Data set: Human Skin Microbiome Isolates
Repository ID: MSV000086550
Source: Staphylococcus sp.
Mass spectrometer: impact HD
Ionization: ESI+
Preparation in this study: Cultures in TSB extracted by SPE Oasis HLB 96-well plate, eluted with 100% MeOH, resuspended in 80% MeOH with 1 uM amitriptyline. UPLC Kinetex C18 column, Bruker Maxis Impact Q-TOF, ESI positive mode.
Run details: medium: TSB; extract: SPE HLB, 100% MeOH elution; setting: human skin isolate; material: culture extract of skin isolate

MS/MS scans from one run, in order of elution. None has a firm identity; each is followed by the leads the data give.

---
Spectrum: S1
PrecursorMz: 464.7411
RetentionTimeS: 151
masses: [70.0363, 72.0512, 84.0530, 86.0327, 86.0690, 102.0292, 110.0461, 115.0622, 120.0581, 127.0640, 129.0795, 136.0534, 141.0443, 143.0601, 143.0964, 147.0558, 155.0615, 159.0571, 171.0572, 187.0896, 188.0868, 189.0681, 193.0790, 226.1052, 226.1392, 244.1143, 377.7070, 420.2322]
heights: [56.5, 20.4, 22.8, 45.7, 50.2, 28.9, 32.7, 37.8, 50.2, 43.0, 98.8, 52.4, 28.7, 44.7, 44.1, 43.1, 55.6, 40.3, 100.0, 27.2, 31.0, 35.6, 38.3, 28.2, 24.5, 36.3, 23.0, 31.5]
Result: Low-mass fragments fit 143.0601 C9H7N2+, 141.0443 C9H5N2+.

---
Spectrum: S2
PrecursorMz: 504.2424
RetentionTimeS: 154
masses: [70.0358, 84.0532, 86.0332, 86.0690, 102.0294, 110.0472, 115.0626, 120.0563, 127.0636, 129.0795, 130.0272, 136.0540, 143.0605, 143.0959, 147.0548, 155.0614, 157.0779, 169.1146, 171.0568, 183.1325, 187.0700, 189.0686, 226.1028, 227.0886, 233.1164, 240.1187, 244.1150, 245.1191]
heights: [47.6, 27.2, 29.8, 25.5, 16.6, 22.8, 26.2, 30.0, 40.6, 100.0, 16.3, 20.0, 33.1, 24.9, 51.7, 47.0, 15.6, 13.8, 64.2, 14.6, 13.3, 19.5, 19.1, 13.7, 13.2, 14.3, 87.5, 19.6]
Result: Low-mass fragments fit 147.0548 C8H7N2O+, 143.0605 C9H7N2+.

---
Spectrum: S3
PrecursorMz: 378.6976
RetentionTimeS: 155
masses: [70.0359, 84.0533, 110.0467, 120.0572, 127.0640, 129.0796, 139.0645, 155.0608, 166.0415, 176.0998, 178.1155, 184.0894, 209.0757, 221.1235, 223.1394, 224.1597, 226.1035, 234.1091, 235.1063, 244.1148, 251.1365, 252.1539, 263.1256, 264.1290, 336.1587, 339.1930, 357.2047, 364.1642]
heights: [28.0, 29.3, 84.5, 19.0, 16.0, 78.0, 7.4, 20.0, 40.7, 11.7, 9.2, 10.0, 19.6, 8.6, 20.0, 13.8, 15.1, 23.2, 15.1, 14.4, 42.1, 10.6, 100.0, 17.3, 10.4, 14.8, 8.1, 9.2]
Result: Low-mass fragments fit 155.0608 C10H7N2+.

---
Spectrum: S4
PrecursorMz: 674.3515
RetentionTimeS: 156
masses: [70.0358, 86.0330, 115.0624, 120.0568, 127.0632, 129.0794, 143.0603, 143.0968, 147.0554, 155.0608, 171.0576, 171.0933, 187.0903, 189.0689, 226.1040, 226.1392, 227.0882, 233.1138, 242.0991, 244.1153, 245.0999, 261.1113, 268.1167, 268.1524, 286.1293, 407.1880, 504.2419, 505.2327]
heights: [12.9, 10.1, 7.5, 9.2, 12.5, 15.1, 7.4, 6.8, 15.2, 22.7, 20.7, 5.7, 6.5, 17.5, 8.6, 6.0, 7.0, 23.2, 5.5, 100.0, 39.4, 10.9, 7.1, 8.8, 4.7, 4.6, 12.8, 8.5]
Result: Low-mass fragments fit 155.0608 C10H7N2+, 143.0603 C9H7N2+.

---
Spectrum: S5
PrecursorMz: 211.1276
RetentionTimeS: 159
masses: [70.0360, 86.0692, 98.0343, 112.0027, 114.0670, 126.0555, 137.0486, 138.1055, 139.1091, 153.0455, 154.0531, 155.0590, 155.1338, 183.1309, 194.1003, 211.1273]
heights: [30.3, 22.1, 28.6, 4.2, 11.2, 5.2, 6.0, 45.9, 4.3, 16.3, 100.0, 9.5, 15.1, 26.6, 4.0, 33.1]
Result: No confident match or formula.

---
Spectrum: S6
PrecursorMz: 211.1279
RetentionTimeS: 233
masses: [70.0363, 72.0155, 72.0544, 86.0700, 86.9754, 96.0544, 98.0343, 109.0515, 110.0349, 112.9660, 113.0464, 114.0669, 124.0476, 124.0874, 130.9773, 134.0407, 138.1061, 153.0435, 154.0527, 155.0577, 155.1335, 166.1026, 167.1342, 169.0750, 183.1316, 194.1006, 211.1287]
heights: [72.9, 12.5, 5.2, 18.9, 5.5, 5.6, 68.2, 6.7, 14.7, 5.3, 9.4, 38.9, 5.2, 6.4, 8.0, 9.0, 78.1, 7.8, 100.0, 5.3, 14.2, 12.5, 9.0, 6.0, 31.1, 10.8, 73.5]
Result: Mass differences fit NH3 to 194.1006, CO to 183.1316.

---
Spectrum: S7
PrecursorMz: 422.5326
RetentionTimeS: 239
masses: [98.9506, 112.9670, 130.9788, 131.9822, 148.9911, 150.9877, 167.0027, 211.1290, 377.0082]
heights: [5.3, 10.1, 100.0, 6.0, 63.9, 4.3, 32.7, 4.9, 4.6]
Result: Reads as inorganic or metal-containing ion. Estimated probability 0.80.

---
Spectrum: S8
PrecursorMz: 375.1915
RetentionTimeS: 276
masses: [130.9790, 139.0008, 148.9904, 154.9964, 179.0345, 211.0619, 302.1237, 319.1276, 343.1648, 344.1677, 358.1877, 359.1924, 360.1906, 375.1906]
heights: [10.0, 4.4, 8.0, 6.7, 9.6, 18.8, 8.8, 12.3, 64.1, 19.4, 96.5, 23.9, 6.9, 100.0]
label: [null, null, null, null, "C9H7O4+ loss of C11H20N2O", "C13H9NO2+•", null, null, "C19H23N2O4+ loss of CH4O", null, "C20H26N2O4+•", null, null, "C20H27N2O5+ precursor"]
Result: Tentative composition C20H27N2O5+. Another ion of the same compound would help confirm this. Estimated probability 0.63.

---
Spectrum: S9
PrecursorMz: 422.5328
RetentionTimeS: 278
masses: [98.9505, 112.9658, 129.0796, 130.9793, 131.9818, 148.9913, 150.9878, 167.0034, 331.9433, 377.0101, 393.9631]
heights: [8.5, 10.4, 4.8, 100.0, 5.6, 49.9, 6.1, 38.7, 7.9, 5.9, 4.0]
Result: Reads as inorganic or metal-containing ion. Estimated probability 0.80.

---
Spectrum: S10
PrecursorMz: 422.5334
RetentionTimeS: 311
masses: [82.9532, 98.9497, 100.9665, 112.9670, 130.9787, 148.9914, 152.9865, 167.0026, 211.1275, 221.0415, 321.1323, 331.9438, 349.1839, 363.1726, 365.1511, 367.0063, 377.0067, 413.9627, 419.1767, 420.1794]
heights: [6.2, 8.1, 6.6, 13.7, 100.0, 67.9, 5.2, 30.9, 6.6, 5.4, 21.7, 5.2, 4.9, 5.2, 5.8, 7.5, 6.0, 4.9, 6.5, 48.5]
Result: Reads as inorganic or metal-containing ion. Estimated probability 0.80.

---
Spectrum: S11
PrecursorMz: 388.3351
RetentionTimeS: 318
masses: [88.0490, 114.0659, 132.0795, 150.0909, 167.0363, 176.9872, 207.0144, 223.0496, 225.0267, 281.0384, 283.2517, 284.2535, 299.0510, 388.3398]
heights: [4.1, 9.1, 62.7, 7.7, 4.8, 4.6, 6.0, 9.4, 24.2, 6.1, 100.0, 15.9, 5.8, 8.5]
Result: Low-mass fragments fit 150.0909 C9H12NO+, 114.0659 C4H8N3O+.

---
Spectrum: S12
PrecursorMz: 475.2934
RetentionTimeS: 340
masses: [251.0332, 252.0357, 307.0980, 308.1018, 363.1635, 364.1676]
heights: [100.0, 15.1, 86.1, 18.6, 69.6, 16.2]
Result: Tentative composition C26H35N8O+. Another ion of the same compound would help confirm this. Some main peaks are unassigned, so the spectrum may be mixed.

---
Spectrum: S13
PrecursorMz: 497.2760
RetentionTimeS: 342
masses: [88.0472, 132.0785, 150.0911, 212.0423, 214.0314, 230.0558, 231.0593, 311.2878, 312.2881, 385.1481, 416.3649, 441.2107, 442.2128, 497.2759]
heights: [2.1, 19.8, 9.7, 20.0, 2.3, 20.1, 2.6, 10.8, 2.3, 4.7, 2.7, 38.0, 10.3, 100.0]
label: [null, "C7H11NNa+", "C9H12NO+", "C7H5N6NaO+•", null, "C12H7N4Na+•", null, null, null, null, null, "C22H26N8NaO+ loss of C4H8", null, "C26H34N8NaO+ precursor"]
Result: Tentative composition C26H34N8NaO+. A better scan would help confirm this. Estimated probability 0.78.

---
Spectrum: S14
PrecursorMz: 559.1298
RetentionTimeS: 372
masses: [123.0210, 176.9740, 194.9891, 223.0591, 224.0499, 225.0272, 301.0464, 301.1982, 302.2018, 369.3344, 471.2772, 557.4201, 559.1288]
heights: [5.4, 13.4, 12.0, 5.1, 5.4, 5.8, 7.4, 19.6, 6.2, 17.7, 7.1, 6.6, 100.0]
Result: Tentative composition C26H25ClN6NaO3S+. A better scan would help confirm this.

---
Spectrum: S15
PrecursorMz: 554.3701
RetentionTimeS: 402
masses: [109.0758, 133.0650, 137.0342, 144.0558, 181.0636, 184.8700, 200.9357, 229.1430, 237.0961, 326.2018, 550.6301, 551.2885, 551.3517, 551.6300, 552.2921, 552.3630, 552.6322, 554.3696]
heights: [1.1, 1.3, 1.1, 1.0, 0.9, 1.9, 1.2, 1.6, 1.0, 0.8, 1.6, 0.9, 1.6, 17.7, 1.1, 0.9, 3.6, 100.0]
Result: Low-mass fragments fit 144.0558 C8H6N3+, 109.0758 C6H9N2+.

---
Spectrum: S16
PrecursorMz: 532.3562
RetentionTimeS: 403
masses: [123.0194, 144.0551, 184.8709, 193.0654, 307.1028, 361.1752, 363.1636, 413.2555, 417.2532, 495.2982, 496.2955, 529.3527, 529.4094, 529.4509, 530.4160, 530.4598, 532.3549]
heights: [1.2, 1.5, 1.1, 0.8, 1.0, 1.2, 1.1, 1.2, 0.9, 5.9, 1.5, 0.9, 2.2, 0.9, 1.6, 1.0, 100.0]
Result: Low-mass fragments fit 144.0551 C8H6N3+, 123.0194 C5H3N2O2+.

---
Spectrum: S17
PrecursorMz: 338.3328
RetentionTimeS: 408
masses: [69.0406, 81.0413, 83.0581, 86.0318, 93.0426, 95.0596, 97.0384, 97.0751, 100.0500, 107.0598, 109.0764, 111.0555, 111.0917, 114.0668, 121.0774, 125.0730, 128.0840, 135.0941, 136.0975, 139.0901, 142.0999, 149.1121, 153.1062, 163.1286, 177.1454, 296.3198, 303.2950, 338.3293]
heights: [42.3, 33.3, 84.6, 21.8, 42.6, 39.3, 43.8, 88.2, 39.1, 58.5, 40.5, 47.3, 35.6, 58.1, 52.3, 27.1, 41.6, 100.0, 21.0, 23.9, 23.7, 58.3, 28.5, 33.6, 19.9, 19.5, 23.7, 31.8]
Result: Mass differences fit H2O + NH3 to 303.2950. Low-mass fragments fit 111.0917 C6H11N2+, 111.0555 C5H7N2O+, 109.0764 C6H9N2+, 107.0598 C6H7N2+.

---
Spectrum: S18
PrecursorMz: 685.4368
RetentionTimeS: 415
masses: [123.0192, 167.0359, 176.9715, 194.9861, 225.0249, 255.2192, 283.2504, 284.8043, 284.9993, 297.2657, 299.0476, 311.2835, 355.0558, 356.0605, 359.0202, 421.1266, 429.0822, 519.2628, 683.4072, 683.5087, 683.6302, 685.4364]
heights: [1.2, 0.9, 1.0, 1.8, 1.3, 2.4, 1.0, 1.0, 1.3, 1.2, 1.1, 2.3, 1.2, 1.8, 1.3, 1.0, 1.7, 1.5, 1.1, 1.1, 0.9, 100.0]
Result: Composition C42H63NaO4P+; not identified further. Another ion of the same compound would help confirm this.

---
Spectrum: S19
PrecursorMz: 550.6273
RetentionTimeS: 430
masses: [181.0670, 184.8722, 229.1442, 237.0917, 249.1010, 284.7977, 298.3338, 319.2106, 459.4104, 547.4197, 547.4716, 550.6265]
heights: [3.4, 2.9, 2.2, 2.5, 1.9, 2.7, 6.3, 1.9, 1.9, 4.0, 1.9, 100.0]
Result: Reads as inorganic or metal-containing ion. A better scan would help confirm this. Estimated probability 0.77.
